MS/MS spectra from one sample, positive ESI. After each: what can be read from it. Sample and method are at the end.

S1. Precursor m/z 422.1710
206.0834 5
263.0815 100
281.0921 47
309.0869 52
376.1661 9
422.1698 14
Assigned ions: 309.0869 C17H13N2O4+, 281.0921 C16H13N2O3+, 263.0815 C16H11N2O2+. C23H24N3O5+; most likely C23H23N3O5 as [M+H]+. No structure assigned. Estimated probability 0.88. Retention 4.9 min.
Possible structures for C23H23N3O5 [M+H]+ (probability): CC(C)CC(NC(=O)c1cc2c([nH]c3ccccc32)c(-c2ccc(CO)o2)n1)C(=O)O (in silico) 0.11; CCC(C)C(NC(=O)c1cc2c([nH]c3ccccc32)c(-c2ccc(CO)o2)n1)C(=O)O (in silico) 0.08; something else 0.81

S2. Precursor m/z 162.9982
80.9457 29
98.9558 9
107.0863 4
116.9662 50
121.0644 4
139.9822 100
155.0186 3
Reads as inorganic or metal-containing ion. Estimated probability 0.80. Retention 4.6 min.

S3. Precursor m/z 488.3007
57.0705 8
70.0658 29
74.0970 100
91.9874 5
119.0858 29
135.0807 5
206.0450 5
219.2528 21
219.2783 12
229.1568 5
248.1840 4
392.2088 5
Candidate ion formulas, none certain: C28H42NO6+ 0.70. Under C28H42NO6+: fragments: 392.2088 C21H30NO6+, 135.0807 C9H11O+, 119.0858 C9H11+, 57.0705 C4H9+. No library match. Retention 5.0 min.

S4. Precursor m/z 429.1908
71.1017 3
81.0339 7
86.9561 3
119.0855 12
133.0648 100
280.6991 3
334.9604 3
Peaks explained: 133.0648 C9H9O+, 119.0855 C9H11+. Ion formula probably C24H29O7+. Estimated probability 0.88. Retention 4.7 min.

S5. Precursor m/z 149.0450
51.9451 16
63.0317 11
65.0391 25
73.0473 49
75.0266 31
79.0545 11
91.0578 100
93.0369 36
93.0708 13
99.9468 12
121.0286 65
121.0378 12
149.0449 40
Small ions: 79.0545 C6H7+. Formula: undetermined. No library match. Retention 4.9 min.

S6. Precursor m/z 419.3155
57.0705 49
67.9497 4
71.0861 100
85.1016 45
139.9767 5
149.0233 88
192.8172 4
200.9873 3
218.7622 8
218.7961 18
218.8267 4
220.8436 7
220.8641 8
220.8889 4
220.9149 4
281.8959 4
C26H43O4+; most likely C26H42O4 as [M+H]+. No structure assigned. Likely class: Benzene and substituted derivatives. Estimated probability 0.95. Retention 4.6 min.
Possible structures for C26H42O4 [M+H]+ (probability): Diisononyl phthalate, CC(C)CCCCCCOC(=O)c1ccccc1C(=O)OCCCCCCC(C)C 0.30; Bis(3,5,5-trimethylhexyl) phthalate, CC(CCOC(=O)c1ccccc1C(=O)OCCC(C)CC(C)(C)C)CC(C)(C)C 0.05; bis(2,4-dimethylheptyl) benzene-1,2-dicarboxylate, CCCC(C)CC(C)COC(=O)c1ccccc1C(=O)OCC(C)CC(C)CCC 0.03; something else 0.62

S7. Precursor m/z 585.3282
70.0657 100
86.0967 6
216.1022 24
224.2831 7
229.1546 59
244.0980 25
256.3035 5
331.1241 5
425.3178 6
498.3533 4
Small ions: 86.0967 C5H12N+, 70.0657 C4H8N+. Candidate ion formulas, none certain: C31H45N4O7+ 0.12. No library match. Retention 4.9 min.

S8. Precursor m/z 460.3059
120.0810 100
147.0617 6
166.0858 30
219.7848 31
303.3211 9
Assigned ions: 166.0858 C9H12NO2+, 120.0810 C8H10N+. C27H42NO5+; most likely C27H41NO5 as [M+H]+. No structure assigned. Estimated probability 0.81. Retention 4.8 min.

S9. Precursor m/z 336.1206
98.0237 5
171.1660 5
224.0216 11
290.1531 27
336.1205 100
Ion formula C18H19NNaO4+; adduct and structure open. This ion alone may not settle the call. Retention 5.0 min.

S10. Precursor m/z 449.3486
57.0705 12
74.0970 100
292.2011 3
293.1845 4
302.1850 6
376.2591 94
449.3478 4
Small ions: 74.0970 C4H12N+. Candidate ion formulas, none certain: C25H45N4O3+ 0.39. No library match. Retention 5.0 min.

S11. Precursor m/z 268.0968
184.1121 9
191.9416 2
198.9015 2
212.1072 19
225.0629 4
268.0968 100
Ion formula C16H14NO3+; adduct and structure open. Estimated probability 1.00. Retention 4.9 min.
Possible structures for C16H15NO4 [M+H-H2O]+ (probability): Coumarin 343, O=C(O)c1cc2cc3c4c(c2oc1=O)CCCN4CCC3 0.30; something else 0.70

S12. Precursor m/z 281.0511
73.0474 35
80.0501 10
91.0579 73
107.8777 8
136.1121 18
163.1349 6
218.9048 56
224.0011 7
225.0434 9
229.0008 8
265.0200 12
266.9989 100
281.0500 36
Reads as siloxane background ion. Estimated probability 0.95. Retention 4.7 min.

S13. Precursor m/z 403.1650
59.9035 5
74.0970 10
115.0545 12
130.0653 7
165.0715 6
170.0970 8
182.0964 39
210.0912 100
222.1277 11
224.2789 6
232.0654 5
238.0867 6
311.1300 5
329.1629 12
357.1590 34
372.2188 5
Main product ions: 222.1277 C16H16N+, 210.0912 C14H12NO+, 182.0964 C13H12N+, 115.0545 C9H7+. C24H23N2O4+; most likely C24H22N2O4 as [M+H]+. No structure assigned. Estimated probability 0.86. Retention 4.9 min.

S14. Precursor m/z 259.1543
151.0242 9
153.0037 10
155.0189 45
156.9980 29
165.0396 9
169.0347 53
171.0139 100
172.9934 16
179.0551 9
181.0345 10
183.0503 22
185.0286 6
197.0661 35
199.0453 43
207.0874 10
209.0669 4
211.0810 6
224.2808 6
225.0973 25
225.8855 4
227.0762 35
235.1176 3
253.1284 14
Ion formula probably C13H23O5+. This ion alone may not settle the call. Some main peaks are unassigned, so the spectrum may be mixed. Retention 4.9 min.

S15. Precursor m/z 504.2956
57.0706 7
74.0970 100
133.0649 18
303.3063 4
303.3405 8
Small ions: 74.0970 C4H12N+. Candidate ion formulas, none certain: C28H42NO7+ 0.49. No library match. Retention 4.9 min.

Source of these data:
Organisms in the study include: Botrytis cinerea, Bacillus subtilis
Acquired on: Q Exactive HF
Study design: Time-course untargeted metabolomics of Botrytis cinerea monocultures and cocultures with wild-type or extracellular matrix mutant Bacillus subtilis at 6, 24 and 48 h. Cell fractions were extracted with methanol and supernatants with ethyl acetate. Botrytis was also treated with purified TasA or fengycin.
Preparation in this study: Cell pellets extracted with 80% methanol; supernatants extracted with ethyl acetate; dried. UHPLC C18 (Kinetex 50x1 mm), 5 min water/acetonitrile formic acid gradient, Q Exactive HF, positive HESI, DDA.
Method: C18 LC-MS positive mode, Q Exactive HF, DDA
Study: Botrytis-Bacillus - Interaction
Repository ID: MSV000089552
